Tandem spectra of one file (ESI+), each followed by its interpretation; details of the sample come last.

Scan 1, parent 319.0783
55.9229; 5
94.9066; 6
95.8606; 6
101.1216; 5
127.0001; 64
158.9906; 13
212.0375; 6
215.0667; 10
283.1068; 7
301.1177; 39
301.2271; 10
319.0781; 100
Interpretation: C14H16NaO7+; most likely C14H16O7 as [M+Na]+. No structure assigned. This ion alone may not settle the call. (p = 0.87). RT = 5.4 min.
Fragment ions: 127.0001 = C3H4NaO4+; 158.9906 = C3H4NaO6+; 215.0667 = C11H12NaO3+; 319.0781 = C14H16NaO7+ (precursor)

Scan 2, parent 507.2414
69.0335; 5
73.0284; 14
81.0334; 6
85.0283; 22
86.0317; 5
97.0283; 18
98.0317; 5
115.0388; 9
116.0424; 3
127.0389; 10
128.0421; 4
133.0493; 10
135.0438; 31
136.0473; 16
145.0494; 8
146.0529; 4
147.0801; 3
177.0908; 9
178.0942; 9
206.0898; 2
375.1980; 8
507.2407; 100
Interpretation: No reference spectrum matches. No formula scored well. Low-mass fragments fit 145.0494 C6H9O4+, 133.0493 C5H9O4+, 127.0389 C6H7O3+, 115.0388 C5H7O3+, 97.0283 C5H5O2+, 85.0283 C4H5O2+, 81.0334 C5H5O+, 73.0284 C3H5O2+, 69.0335 C4H5O+. RT = 5.5 min

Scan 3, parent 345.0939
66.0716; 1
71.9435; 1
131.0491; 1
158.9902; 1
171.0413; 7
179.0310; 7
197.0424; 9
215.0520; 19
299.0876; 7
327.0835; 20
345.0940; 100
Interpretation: C16H18NaO7+; most likely C16H18O7 as [M+Na]+. No structure assigned. (p = 0.89). RT = 5.5 min.
Ranked candidates for C16H18O7 [M+Na]+: 5-O-Cinnamoylquinic acid, O=C(C=Cc1ccccc1)OC1CC(O)(C(=O)O)CC(O)C1O (in silico) 18%; 4-O-Cinnamoylquinic acid, O=C(C=Cc1ccccc1)OC1C(O)CC(O)(C(=O)O)CC1O 12%; not listed 70%
Fragment ions: 131.0491 = C9H7O+; 158.9902 = C3H4NaO6+; 171.0413 = C9H8NaO2+; 179.0310 = C7H8NaO4+; 197.0424 = C7H10NaO5+; 215.0520 = C7H12NaO6+; 327.0835 = C16H16NaO6+ loss of H2O; 345.0940 = C16H18NaO7+ (precursor)

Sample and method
Species: Nicotiana benthamiana
Mass spectrometer: Q Exactive
Study design: Kava biosynthesis genes were transiently expressed in Nicotiana benthamiana leaves to test kavalactone pathway steps. Leaves received empty vector, single genes or gene combinations, and some were also fed deuterated cinnamic acid.
Genotype: transient expression of PmSPS1 and CYP719A26
Data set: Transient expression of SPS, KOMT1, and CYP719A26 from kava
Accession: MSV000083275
